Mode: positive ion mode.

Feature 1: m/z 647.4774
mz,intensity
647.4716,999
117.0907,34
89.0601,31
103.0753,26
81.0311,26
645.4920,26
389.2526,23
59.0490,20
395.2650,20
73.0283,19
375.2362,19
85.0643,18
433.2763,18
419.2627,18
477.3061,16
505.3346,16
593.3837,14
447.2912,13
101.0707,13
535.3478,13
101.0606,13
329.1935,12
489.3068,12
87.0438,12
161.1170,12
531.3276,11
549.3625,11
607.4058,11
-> By mass alone: 103.0753 C5H11O2+, 101.0707 C4H9N2O+, 89.0601 C4H9O2+, 87.0438 C4H7O2+, 73.0283 C3H5O2+, 59.0490 C3H7O+. tR 2929 s.

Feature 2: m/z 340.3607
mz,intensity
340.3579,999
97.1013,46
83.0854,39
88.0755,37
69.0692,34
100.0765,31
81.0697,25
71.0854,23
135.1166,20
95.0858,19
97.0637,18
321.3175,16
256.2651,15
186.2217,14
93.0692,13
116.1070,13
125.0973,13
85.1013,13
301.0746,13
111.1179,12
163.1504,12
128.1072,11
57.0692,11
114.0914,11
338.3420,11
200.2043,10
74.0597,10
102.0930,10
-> C22H46NO+; most likely C22H45NO as [M+H]+. No structure assigned. tR 2930 s.
Structure candidates for C22H45NO [M+H]+, most likely first: Docosanamide, CCCCCCCCCCCCCCCCCCCCCC(N)=O: 21%; other: 79%
Peaks: 57.0692 C4H9+; 69.0692 C5H9+; 71.0854 C5H11+; 74.0597 C3H8NO+; 81.0697 C6H9+; 83.0854 C6H11+; 85.1013 C6H13+; 88.0755 C4H10NO+; 93.0692 C7H9+; 95.0858 C7H11+; 97.1013 C7H13+; 100.0765 C5H10NO+; 111.1179 C8H15+; 114.0914 C6H12NO+; 116.1070 C6H14NO+; 128.1072 C7H14NO+; 135.1166 C10H15+; 186.2217 C12H28N+ loss of C10H18O; 340.3579 C22H46NO+ (precursor)

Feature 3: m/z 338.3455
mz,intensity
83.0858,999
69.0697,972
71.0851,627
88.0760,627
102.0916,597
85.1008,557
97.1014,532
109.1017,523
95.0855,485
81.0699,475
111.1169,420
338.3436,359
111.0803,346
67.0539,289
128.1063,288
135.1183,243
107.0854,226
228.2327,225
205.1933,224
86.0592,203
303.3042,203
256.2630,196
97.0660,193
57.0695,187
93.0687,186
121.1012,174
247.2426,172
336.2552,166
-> Likely the lipid FA 22:1 amide (C22H43NO, [M+H]+). tR 2932 s.
Peaks: 57.0695 C4H9+; 67.0539 C5H7+; 69.0697 C5H9+; 71.0851 C5H11+; 81.0699 C6H9+; 83.0858 C6H11+; 85.1008 C6H13+; 86.0592 C4H8NO+; 88.0760 C4H10NO+; 95.0855 C7H11+; 97.1014 C7H13+; 102.0916 C5H12NO+; 107.0854 C8H11+; 109.1017 C8H13+; 111.0803 C7H11O+; 111.1169 C8H15+; 121.1012 C9H13+; 128.1063 C7H14NO+; 228.2327 C14H30NO+ loss of C8H14; 256.2630 C16H34NO+ loss of C6H10; 303.3042 C22H39+ loss of H2O + NH3; 338.3436 C22H44NO+ (precursor)

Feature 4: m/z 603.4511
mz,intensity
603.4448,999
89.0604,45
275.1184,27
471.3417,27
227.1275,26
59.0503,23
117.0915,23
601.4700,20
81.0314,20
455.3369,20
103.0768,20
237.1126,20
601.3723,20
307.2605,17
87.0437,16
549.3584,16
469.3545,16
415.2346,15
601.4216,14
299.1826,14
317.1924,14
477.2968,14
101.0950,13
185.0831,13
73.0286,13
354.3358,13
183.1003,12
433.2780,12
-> By mass alone: 117.0915 C6H13O2+, 89.0604 C4H9O2+, 87.0437 C4H7O2+, 73.0286 C3H5O2+. tR 2933 s.

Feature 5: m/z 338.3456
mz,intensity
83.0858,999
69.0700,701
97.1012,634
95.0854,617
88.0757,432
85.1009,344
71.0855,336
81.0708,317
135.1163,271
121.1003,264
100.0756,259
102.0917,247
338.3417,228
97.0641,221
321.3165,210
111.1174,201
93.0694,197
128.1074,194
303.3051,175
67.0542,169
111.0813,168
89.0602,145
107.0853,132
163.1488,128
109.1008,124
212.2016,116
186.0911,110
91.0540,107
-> C22H44NO+; most likely C22H43NO as [M+H]+. No structure assigned. Class: Fatty Acyls. tR 2933 s.
Peaks: 67.0542 C5H7+; 69.0700 C5H9+; 71.0855 C5H11+; 81.0708 C6H9+; 83.0858 C6H11+; 85.1009 C6H13+; 88.0757 C4H10NO+; 91.0540 C7H7+; 93.0694 C7H9+; 95.0854 C7H11+; 97.0641 C6H9O+; 97.1012 C7H13+; 100.0756 C5H10NO+; 102.0917 C5H12NO+; 107.0853 C8H11+; 109.1008 C8H13+; 111.0813 C7H11O+; 111.1174 C8H15+; 128.1074 C7H14NO+; 135.1163 C10H15+; 163.1488 C12H19+ loss of C10H25NO; 212.2016 C13H26NO+ loss of C9H18; 303.3051 C22H39+ loss of H2O + NH3; 321.3165 C22H41O+ loss of NH3; 338.3417 C22H44NO+ (precursor)

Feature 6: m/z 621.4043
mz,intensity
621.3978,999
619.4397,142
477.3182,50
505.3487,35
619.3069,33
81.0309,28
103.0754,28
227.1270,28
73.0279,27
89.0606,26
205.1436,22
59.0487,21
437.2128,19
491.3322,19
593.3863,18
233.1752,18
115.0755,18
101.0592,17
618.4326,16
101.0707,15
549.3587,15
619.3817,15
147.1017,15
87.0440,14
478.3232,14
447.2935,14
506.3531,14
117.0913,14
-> By mass alone: 147.1017 C7H15O3+, 117.0913 C6H13O2+, 115.0755 C6H11O2+, 103.0754 C5H11O2+, 101.0707 C4H9N2O+, 87.0440 C4H7O2+, 73.0279 C3H5O2+, 59.0487 C3H7O+. tR 2936 s.

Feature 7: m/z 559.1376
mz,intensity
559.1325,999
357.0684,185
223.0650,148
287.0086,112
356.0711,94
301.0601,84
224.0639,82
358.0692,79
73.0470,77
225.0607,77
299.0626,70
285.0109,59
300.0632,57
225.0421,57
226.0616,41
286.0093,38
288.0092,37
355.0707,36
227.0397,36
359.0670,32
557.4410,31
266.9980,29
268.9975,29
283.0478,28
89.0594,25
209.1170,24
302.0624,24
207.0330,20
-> By mass alone: 89.0594 C4H9O2+. tR 2940 s.

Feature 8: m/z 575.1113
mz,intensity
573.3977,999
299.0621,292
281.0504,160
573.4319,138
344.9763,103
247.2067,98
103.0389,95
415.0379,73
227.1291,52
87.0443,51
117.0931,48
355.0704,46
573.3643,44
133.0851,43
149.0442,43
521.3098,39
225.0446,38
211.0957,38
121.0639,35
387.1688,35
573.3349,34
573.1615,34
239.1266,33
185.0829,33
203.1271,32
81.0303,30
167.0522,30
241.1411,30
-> By mass alone: 103.0389 C4H7O3+, 87.0443 C4H7O2+. tR 2947 s.

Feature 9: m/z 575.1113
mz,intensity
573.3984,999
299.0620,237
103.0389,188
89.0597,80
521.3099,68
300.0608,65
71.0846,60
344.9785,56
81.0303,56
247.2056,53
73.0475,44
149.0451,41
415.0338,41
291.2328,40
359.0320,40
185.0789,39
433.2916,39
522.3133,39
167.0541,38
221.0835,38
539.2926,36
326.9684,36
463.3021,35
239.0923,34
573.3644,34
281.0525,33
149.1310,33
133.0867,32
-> By mass alone: 103.0389 C4H7O3+, 89.0597 C4H9O2+. tR 2947 s.

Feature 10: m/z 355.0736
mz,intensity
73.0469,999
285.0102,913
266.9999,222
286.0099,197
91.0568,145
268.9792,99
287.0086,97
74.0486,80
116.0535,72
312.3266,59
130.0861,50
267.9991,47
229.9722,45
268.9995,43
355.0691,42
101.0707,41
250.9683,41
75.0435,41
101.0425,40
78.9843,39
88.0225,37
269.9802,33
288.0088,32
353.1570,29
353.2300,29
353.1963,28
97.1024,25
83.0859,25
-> Likely siloxane background ion. tR 2948 s.

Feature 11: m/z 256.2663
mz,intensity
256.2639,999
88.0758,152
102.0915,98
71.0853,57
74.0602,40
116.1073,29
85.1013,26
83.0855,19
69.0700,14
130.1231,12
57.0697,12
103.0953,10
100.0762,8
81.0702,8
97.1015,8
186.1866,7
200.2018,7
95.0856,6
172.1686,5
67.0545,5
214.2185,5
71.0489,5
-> [M+H]+ of C16H33NO; probably Palmitamide, CCCCCCCCCCCCCCCC(N)=O or a near isomer. Class: Fatty Acyls. tR 2950 s.
Structure candidates for C16H33NO [M+H]+, most likely first: Palmitamide, CCCCCCCCCCCCCCCC(N)=O: 87%; other: 13%
Peaks: 57.0697 C4H9+ loss of C12H25NO; 69.0700 C5H9+ loss of C11H25NO; 71.0853 C5H11+ loss of C11H23NO; 74.0602 C3H8NO+ loss of C13H26; 81.0702 C6H9+ loss of C10H25NO; 83.0855 C6H11+ loss of C10H23NO; 85.1013 C6H13+ loss of C10H21NO; 88.0758 C4H10NO+ loss of C12H24; 97.1015 C7H13+ loss of C9H21NO; 100.0762 C5H10NO+ loss of C11H24; 102.0915 C5H12NO+ loss of C11H22; 116.1073 C6H14NO+ loss of C10H20; 130.1231 C7H16NO+ loss of C9H18; 200.2018 C12H26NO+ loss of C4H8; 256.2639 C16H34NO+ (precursor)

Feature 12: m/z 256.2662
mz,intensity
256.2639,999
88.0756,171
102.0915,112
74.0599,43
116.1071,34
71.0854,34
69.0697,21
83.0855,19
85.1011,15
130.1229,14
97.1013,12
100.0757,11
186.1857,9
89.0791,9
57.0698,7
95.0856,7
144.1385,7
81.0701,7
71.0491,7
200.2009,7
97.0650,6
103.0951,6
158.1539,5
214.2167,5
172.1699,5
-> [M+H]+ of C16H33NO; probably Palmitamide, CCCCCCCCCCCCCCCC(N)=O or a near isomer. Class: Fatty Acyls. tR 2954 s.
Structure candidates for C16H33NO [M+H]+, most likely first: Palmitamide, CCCCCCCCCCCCCCCC(N)=O: 87%; other: 13%
Peaks: 57.0698 C4H9+ loss of C12H25NO; 69.0697 C5H9+ loss of C11H25NO; 71.0491 C4H7O+ loss of C12H27N; 71.0854 C5H11+ loss of C11H23NO; 74.0599 C3H8NO+ loss of C13H26; 81.0701 C6H9+ loss of C10H25NO; 83.0855 C6H11+ loss of C10H23NO; 85.1011 C6H13+ loss of C10H21NO; 88.0756 C4H10NO+ loss of C12H24; 95.0856 C7H11+ loss of C9H23NO; 97.1013 C7H13+ loss of C9H21NO; 100.0757 C5H10NO+ loss of C11H24; 102.0915 C5H12NO+ loss of C11H22; 116.1071 C6H14NO+ loss of C10H20; 130.1229 C7H16NO+ loss of C9H18; 144.1385 C8H18NO+ loss of C8H16; 186.1857 C11H24NO+ loss of C5H10; 256.2639 C16H34NO+ (precursor)

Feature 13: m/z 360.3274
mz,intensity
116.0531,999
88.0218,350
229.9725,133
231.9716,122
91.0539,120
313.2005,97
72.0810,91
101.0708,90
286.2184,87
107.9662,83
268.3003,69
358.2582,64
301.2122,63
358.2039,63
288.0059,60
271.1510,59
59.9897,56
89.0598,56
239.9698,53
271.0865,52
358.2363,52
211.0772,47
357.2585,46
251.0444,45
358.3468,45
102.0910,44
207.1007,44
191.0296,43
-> Composition C22H43NNaO+; not identified further. This ion alone may not settle the call. Some main peaks are unassigned, so the spectrum may be mixed. tR 2955 s.

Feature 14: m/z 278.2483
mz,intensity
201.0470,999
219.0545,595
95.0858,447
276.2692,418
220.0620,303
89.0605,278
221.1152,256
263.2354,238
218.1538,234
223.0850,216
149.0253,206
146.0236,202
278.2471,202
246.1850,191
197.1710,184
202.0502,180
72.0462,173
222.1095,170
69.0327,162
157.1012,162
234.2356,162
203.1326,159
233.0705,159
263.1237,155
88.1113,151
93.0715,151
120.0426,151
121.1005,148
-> Composition C16H33NNaO+; not identified further. This ion alone may not settle the call. Some main peaks are unassigned, so the spectrum may be mixed. tR 2957 s.

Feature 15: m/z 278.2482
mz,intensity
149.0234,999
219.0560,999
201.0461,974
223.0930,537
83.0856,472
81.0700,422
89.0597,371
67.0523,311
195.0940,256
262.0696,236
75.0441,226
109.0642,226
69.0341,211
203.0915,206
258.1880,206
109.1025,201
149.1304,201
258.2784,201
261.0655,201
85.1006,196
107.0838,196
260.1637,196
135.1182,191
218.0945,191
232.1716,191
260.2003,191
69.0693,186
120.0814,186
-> Ion formula probably C16H33NNaO+. This ion alone may not settle the call. Some main peaks are unassigned, so the spectrum may be mixed. tR 2959 s.

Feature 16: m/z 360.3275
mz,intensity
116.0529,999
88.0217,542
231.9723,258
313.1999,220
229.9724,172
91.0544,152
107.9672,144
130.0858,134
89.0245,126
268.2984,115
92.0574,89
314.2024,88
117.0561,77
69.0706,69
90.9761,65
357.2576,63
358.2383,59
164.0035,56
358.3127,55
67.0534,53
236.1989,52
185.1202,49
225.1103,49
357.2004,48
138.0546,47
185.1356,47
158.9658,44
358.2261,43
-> Composition C22H43NNaO+; not identified further. This ion alone may not settle the call. Some main peaks are unassigned, so the spectrum may be mixed. tR 2960 s.

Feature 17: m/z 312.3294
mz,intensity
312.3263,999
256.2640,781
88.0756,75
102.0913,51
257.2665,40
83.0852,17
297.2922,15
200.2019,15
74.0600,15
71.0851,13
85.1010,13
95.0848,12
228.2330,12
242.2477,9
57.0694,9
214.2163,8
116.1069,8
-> C20H42NO+; most likely C20H41NO as [M+H]+. No structure assigned. tR 2968 s.
Structure candidates for C20H41NO [M+H]+, most likely first: Palmitamide, N-isobutyl-, CCCCCCCCCCCCCCCC(=O)NCC(C)C: 9%; N-butylhexadecanamide, CCCCCCCCCCCCCCCC(=O)NCCCC: 8%; other: 83%
Peaks: 88.0756 C4H10NO+; 102.0913 C5H12NO+; 256.2640 C16H34NO+ loss of C4H8; 312.3263 C20H42NO+ (precursor)

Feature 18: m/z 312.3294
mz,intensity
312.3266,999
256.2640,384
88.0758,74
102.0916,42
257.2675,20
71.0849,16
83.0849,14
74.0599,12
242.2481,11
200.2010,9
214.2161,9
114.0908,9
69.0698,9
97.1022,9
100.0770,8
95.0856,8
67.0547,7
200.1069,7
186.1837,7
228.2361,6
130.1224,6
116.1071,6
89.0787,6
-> C20H42NO+; most likely C20H41NO as [M+H]+. No structure assigned. tR 2970 s.
Structure candidates for C20H41NO [M+H]+, most likely first: Palmitamide, N-isobutyl-, CCCCCCCCCCCCCCCC(=O)NCC(C)C: 9%; N-butylhexadecanamide, CCCCCCCCCCCCCCCC(=O)NCCCC: 8%; other: 83%
Peaks: 71.0849 C5H11+; 88.0758 C4H10NO+; 102.0916 C5H12NO+; 256.2640 C16H34NO+ loss of C4H8; 312.3266 C20H42NO+ (precursor)

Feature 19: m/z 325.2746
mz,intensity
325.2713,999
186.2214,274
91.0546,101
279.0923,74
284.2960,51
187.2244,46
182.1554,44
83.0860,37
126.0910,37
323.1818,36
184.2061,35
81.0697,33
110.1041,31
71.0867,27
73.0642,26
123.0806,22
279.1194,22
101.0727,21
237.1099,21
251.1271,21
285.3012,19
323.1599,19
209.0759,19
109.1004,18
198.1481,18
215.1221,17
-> By mass alone: 123.0806 C8H11O+, 91.0546 C7H7+, 83.0860 C6H11+, 81.0697 C6H9+. tR 2973 s.

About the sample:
Acquired on: maXis
Preparation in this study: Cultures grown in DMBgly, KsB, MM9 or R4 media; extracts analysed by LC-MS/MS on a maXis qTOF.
Medium: MM9
Run type: medium control
Study: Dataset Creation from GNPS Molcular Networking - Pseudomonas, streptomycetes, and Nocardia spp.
